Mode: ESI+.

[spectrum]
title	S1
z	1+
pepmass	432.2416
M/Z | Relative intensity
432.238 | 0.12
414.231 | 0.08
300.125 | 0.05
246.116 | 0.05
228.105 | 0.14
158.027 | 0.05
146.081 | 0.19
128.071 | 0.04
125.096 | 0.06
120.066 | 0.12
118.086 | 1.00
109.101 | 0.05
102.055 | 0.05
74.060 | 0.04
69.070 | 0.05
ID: Ranked ion formulas (unconfirmed): C21H38NO6S+ 0.65. The first would be C21H37NO6S as [M+H]+. Assuming C21H38NO6S+: peaks explained: 414.231 C21H36NO5S+, 300.125 C14H22NO4S+, 246.116 C11H20NO3S+, 228.105 C11H18NO2S+, 158.027 C6H8NO2S+, 146.081 C6H12NO3+, 128.071 C6H10NO2+, 125.096 C8H13O+, 120.066 C4H10NO3+, 118.086 C5H12NO2+, 109.101 C8H13+, 102.055 C4H8NO2+, 74.060 C3H8NO+, 69.070 C5H9+. Eluted at 4.0 min.

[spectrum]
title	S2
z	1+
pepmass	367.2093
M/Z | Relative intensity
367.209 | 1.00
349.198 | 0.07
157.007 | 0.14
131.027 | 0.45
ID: Best ion formula, uncertain: C18H32NaO6+. A better scan would help confirm this. Eluted at 4.1 min.

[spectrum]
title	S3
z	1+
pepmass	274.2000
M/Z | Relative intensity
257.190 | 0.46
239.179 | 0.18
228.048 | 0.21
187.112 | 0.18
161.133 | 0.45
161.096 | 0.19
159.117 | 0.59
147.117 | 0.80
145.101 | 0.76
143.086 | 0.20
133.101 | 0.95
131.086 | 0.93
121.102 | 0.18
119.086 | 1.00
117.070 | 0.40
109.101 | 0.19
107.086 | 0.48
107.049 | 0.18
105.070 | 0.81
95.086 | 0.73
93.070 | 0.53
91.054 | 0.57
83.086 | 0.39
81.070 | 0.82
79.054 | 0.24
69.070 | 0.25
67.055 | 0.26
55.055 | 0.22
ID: C14H28NO4+; most likely C14H27NO4 as [M+H]+. No structure assigned. Eluted at 4.1 min.
Assigned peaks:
  55.055 = C4H7+
  67.055 = C5H7+
  69.070 = C5H9+
  79.054 = C6H7+
  81.070 = C6H9+
  83.086 = C6H11+
  91.054 = C7H7+
  93.070 = C7H9+
  95.086 = C7H11+
  105.070 = C8H9+
  107.049 = C7H7O+
  107.086 = C8H11+
  109.101 = C8H13+
  117.070 = C9H9+
  119.086 = C9H11+
  121.102 = C9H13+
  131.086 = C10H11+
  133.101 = C10H13+
  143.086 = C11H11+
  145.101 = C11H13+
  147.117 = C11H15+
  159.117 = C12H15+
  161.096 = C11H13O+
  161.133 = C12H17+

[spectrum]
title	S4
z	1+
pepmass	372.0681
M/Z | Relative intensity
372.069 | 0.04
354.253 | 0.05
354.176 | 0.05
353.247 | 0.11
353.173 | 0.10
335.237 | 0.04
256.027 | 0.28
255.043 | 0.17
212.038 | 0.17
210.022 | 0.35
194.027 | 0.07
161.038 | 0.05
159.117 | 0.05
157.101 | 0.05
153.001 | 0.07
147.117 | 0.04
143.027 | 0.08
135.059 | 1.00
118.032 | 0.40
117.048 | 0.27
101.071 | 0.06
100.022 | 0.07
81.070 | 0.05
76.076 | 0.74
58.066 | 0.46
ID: C14H18N3O5S2+; most likely C14H17N3O5S2 as [M+H]+. No structure assigned. Class: Benzothiazines. Eluted at 4.0 min.
Assigned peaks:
  58.066 = C3H8N+
  76.076 = C3H10NO+
  81.070 = C6H9+
  100.022 = C4H6NS+
  101.071 = C4H9N2O+
  117.048 = C4H9N2S+
  118.032 = C4H8NOS+
  135.059 = C4H11N2OS+
  143.027 = C5H7N2OS+
  147.117 = C11H15+
  153.001 = C7H5O2S+
  157.101 = C12H13+
  159.117 = C12H15+
  194.027 = C9H8NO2S+
  210.022 = C9H8NO3S+
  212.038 = C9H10NO3S+
  255.043 = C10H11N2O4S+
  256.027 = C10H10NO5S+
  372.069 = precursor
Structure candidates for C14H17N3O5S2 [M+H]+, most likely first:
  CC(O)CNC(=S)NC(=O)C1=C(O)c2ccccc2S(=O)(=O)N1C (in silico) (0.12)
  not listed (0.88)

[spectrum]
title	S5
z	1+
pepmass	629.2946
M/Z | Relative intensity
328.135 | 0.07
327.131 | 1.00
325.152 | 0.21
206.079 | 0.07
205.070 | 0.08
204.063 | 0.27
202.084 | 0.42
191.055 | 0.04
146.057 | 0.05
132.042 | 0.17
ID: C33H42N4NaO7+; most likely C33H42N4O7 as [M+Na]+. No structure assigned. Class: Tetrapyrroles and derivatives. Eluted at 4.1 min.
Assigned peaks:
  132.042 = C6H7NNaO+
  146.057 = C7H9NNaO+
  191.055 = C7H11O6+
  202.084 = C10H13NNaO2+
  204.063 = C9H11NNaO3+
  206.079 = C9H13NNaO3+

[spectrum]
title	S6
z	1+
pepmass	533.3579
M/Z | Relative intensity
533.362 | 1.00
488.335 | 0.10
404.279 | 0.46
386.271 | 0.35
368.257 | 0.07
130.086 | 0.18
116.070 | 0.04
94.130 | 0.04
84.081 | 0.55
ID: Mass differences fit CH3NO to 488.335. Ranked ion formulas (unconfirmed): C30H49N2O6+ 0.66. Assuming C30H49N2O6+: peaks explained: 488.335 C29H46NO5+, 404.279 C24H38NO4+, 386.271 C24H36NO3+, 368.257 C24H34NO2+, 130.086 C6H12NO2+, 116.070 C5H10NO2+, 84.081 C5H10N+. Eluted at 4.0 min.

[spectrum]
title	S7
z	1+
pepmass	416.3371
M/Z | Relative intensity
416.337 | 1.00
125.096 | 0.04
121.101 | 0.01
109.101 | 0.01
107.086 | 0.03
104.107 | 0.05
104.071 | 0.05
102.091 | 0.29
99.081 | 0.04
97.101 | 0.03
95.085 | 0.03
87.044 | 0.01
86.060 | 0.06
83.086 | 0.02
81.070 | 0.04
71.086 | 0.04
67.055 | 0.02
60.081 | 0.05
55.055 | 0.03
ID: Best ion formula, uncertain: C23H46NO5+. Eluted at 4.0 min.
Assigned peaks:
  55.055 = C4H7+
  60.081 = C3H10N+
  67.055 = C5H7+
  71.086 = C5H11+
  81.070 = C6H9+
  83.086 = C6H11+
  86.060 = C4H8NO+
  87.044 = C4H7O2+
  95.085 = C7H11+
  97.101 = C7H13+
  99.081 = C6H11O+
  102.091 = C5H12NO+
  104.071 = C4H10NO2+
  104.107 = C5H14NO+
  107.086 = C8H11+
  109.101 = C8H13+
  121.101 = C9H13+
  125.096 = C8H13O+
  416.337 = precursor

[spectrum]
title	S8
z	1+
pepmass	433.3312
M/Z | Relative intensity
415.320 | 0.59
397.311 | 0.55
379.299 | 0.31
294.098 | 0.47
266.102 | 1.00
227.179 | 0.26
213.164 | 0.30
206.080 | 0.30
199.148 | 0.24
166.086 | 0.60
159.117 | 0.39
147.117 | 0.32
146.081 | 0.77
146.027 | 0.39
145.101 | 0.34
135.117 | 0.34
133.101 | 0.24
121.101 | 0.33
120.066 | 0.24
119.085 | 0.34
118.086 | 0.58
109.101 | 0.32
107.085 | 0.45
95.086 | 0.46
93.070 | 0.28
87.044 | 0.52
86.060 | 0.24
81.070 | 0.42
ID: Mass differences fit H2O to 415.320, 2 H2O to 397.311, 3 H2O to 379.299. By mass alone: 166.086 C9H12NO2+, 159.117 C12H15+, 147.117 C11H15+, 146.081 C6H12NO3+, 145.101 C11H13+, 135.117 C10H15+, 133.101 C10H13+, 121.101 C9H13+, 120.066 C4H10NO3+, 119.085 C9H11+, 118.086 C5H12NO2+, 109.101 C8H13+, 107.085 C8H11+, 95.086 C7H11+, 93.070 C7H9+, 87.044 C4H7O2+, 86.060 C4H8NO+, 81.070 C6H9+. Eluted at 4.0 min.

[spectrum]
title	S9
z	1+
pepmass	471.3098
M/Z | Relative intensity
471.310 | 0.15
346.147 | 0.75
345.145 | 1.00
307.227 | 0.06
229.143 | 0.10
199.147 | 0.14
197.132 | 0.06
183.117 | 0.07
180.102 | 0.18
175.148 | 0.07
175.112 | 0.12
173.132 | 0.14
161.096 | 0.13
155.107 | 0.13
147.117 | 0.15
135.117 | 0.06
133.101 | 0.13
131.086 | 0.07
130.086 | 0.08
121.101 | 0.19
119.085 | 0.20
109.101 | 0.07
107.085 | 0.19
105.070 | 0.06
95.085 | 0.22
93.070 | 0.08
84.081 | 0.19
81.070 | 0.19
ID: By mass alone: 173.132 C13H17+, 155.107 C9H15O2+, 147.117 C11H15+, 135.117 C10H15+, 133.101 C10H13+, 131.086 C10H11+, 121.101 C9H13+, 119.085 C9H11+, 109.101 C8H13+, 107.085 C8H11+, 105.070 C8H9+, 95.085 C7H11+, 93.070 C7H9+, 84.081 C5H10N+, 81.070 C6H9+. Commonly read as 84.081 (lysine or pipecolate immonium), though other structures fit. Eluted at 4.0 min.

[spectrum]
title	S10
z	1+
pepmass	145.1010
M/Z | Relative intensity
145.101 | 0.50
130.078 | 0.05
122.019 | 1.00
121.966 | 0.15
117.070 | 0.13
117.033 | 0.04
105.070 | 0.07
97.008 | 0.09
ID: The ion is C11H13+. Much of the strong signal is not assigned to this ion. Eluted at 4.0 min.

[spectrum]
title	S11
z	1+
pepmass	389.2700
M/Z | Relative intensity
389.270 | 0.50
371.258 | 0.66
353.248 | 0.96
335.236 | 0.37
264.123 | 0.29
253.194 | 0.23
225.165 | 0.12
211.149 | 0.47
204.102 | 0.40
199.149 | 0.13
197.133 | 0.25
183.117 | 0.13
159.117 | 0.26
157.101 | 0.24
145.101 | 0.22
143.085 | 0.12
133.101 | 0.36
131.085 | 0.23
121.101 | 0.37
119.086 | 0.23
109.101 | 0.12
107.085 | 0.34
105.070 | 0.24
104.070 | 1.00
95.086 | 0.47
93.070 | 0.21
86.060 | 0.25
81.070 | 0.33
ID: Best ion formula, uncertain: C24H37O4+. Class: Steroids and steroid derivatives. Eluted at 4.0 min.
Assigned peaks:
  81.070 = C6H9+
  93.070 = C7H9+
  95.086 = C7H11+
  105.070 = C8H9+
  107.085 = C8H11+
  109.101 = C8H13+
  119.086 = C9H11+
  121.101 = C9H13+
  131.085 = C10H11+
  133.101 = C10H13+
  143.085 = C11H11+
  145.101 = C11H13+
  157.101 = C12H13+
  159.117 = C12H15+
  183.117 = C14H15+
  197.133 = C15H17+
  199.149 = C15H19+
  211.149 = C16H19+
  253.194 = C19H25+
  335.236 = C24H31O+ loss of 3 H2O
  353.248 = C24H33O2+ loss of 2 H2O
  371.258 = C24H35O3+ loss of H2O
  389.270 = precursor

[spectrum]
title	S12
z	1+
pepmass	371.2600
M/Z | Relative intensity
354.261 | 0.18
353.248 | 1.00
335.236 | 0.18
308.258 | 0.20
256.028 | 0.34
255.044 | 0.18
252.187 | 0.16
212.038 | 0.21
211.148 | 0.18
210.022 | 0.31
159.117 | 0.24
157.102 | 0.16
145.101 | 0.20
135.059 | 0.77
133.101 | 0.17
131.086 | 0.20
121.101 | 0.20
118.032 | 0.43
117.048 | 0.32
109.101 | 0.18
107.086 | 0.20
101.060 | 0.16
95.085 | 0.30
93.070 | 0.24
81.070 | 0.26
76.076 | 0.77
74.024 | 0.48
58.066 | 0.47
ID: Best ion formula, uncertain: C24H35O3+. Eluted at 4.0 min.

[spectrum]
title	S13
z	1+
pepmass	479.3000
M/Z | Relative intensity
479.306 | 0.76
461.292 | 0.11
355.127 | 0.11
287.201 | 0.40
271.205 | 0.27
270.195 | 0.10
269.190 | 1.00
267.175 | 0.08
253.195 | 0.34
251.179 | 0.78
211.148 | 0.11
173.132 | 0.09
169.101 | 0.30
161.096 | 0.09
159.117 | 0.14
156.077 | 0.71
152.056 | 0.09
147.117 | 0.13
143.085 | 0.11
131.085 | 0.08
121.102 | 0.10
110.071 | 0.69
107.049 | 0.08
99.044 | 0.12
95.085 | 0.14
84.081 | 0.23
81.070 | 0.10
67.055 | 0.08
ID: By mass alone: 173.132 C13H17+, 169.101 C13H13+, 159.117 C12H15+, 147.117 C11H15+, 143.085 C11H11+, 131.085 C10H11+, 121.102 C9H13+, 110.071 C5H8N3+, 107.049 C7H7O+, 99.044 C5H7O2+, 95.085 C7H11+, 84.081 C5H10N+, 81.070 C6H9+, 67.055 C5H7+. Commonly read as 110.071 (histidine immonium), 84.081 (lysine or pipecolate immonium), though other structures fit. Ranked ion formulas (unconfirmed): C28H39N4O3+ 0.09. Eluted at 4.0 min.

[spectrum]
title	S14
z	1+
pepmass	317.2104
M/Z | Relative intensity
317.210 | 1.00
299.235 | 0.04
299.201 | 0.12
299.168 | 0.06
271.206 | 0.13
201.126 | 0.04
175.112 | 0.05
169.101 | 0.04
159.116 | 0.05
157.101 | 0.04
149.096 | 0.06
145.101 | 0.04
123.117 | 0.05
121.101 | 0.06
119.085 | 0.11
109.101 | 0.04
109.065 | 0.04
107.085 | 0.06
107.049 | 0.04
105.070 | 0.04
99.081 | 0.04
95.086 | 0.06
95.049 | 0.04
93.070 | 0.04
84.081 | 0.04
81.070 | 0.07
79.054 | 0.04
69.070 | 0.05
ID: Mass differences fit H2O to 299.201, CH2O2 to 271.206. By mass alone: 169.101 C13H13+, 159.116 C12H15+, 157.101 C12H13+, 149.096 C10H13O+, 145.101 C11H13+, 123.117 C9H15+, 121.101 C9H13+, 119.085 C9H11+, 109.101 C8H13+, 109.065 C7H9O+, 107.085 C8H11+, 107.049 C7H7O+, 105.070 C8H9+, 99.081 C6H11O+, 95.086 C7H11+, 95.049 C6H7O+, 93.070 C7H9+, 84.081 C5H10N+, 81.070 C6H9+, 79.054 C6H7+, 69.070 C5H9+. Commonly read as 84.081 (lysine or pipecolate immonium), though other structures fit. Eluted at 4.1 min.

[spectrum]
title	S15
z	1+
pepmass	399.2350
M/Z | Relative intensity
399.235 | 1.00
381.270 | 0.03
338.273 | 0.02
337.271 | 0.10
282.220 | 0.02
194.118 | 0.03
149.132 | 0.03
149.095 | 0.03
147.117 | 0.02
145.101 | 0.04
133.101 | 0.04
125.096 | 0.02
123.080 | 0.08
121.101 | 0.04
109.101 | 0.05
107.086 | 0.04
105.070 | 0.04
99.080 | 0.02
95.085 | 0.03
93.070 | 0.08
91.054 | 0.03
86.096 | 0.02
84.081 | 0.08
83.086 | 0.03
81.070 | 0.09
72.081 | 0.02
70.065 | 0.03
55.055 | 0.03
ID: By mass alone: 149.132 C11H17+, 147.117 C11H15+, 145.101 C11H13+, 133.101 C10H13+, 121.101 C9H13+, 109.101 C8H13+, 107.086 C8H11+, 105.070 C8H9+, 99.080 C6H11O+, 95.085 C7H11+, 93.070 C7H9+, 91.054 C7H7+, 86.096 C5H12N+, 84.081 C5H10N+, 83.086 C6H11+, 81.070 C6H9+, 72.081 C4H10N+, 70.065 C4H8N+, 55.055 C4H7+. Commonly read as 91.054 (benzyl or tropylium), 86.096 (leucine or isoleucine immonium), 84.081 (lysine or pipecolate immonium), though other structures fit. Eluted at 4.0 min.

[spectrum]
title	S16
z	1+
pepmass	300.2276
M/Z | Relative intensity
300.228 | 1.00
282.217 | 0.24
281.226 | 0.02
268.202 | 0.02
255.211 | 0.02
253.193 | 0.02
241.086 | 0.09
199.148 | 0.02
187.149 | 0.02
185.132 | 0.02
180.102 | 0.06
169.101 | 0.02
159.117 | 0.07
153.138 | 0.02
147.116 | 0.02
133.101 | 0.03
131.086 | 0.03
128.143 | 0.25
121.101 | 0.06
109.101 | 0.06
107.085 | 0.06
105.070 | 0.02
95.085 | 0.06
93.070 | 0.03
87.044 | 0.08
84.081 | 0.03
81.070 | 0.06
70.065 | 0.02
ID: Mass differences fit H2O to 282.217. By mass alone: 153.138 C9H17N2+, 147.116 C11H15+, 133.101 C10H13+, 128.143 C8H18N+, 121.101 C9H13+, 109.101 C8H13+, 107.085 C8H11+, 95.085 C7H11+, 93.070 C7H9+, 87.044 C4H7O2+, 84.081 C5H10N+, 81.070 C6H9+, 70.065 C4H8N+. Eluted at 4.1 min.

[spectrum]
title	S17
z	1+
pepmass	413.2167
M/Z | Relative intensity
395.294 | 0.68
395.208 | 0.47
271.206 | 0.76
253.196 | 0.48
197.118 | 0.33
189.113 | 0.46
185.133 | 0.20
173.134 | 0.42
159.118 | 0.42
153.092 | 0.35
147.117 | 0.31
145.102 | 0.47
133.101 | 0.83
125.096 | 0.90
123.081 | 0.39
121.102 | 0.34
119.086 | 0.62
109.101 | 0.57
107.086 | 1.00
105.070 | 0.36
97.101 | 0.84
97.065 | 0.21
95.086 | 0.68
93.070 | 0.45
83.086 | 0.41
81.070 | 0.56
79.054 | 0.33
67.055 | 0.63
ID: C21H33O8+; most likely C21H32O8 as [M+H]+. No structure assigned. Eluted at 4.1 min.
Assigned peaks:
  67.055 = C5H7+
  79.054 = C6H7+
  81.070 = C6H9+
  83.086 = C6H11+
  93.070 = C7H9+
  95.086 = C7H11+
  97.065 = C6H9O+
  97.101 = C7H13+
  105.070 = C8H9+
  107.086 = C8H11+
  109.101 = C8H13+
  119.086 = C9H11+
  121.102 = C9H13+
  123.081 = C8H11O+
  125.096 = C8H13O+
  133.101 = C10H13+
  145.102 = C11H13+
  147.117 = C11H15+
  153.092 = C9H13O2+
  159.118 = C12H15+
  189.113 = C9H17O4+
  197.118 = C11H17O3+
  253.196 = C19H25+
  271.206 = C19H27O+

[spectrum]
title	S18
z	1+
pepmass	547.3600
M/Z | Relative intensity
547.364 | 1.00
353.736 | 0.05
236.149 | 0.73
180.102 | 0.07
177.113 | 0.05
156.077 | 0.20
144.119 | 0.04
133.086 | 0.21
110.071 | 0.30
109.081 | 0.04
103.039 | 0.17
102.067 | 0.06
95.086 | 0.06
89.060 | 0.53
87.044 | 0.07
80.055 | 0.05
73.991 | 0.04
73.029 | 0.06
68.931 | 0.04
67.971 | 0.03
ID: By mass alone: 133.086 C6H13O3+, 110.071 C5H8N3+, 103.039 C4H7O3+, 95.086 C7H11+, 89.060 C4H9O2+, 87.044 C4H7O2+, 73.029 C3H5O2+. Commonly read as 133.086 (polyethylene glycol unit), 110.071 (histidine immonium), 89.060 (polyethylene glycol unit), though other structures fit. Eluted at 4.0 min.

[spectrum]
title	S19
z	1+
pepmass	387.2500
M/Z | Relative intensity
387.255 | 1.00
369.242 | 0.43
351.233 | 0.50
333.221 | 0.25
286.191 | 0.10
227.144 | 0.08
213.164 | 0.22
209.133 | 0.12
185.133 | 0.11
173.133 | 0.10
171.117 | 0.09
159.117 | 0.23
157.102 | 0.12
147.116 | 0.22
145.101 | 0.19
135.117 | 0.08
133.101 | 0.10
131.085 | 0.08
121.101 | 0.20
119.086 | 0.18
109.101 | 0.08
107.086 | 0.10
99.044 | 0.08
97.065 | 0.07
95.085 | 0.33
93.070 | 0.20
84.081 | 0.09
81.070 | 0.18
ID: By mass alone: 173.133 C13H17+, 171.117 C13H15+, 159.117 C12H15+, 157.102 C12H13+, 147.116 C11H15+, 145.101 C11H13+, 135.117 C10H15+, 133.101 C10H13+, 131.085 C10H11+, 121.101 C9H13+, 119.086 C9H11+, 109.101 C8H13+, 107.086 C8H11+, 99.044 C5H7O2+, 97.065 C6H9O+, 95.085 C7H11+, 93.070 C7H9+, 84.081 C5H10N+, 81.070 C6H9+. Commonly read as 84.081 (lysine or pipecolate immonium), though other structures fit. Eluted at 4.1 min.

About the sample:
Organism: Mus musculus
Mass spectrometer: Q Exactive
Treatment: BBS (control)
Sleep: ad libitum
Material: stool
Time: surgery
Latitude and longitude as deposited: 42.06 N, 87.67 W
Extract: methanol-water (1:1)
Strain: C57BL/6N
Method: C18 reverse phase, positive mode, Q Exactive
Title: ONR Primary - Stool
Keywords: sleep, GNPS, ONR, Stool, Metabolomics
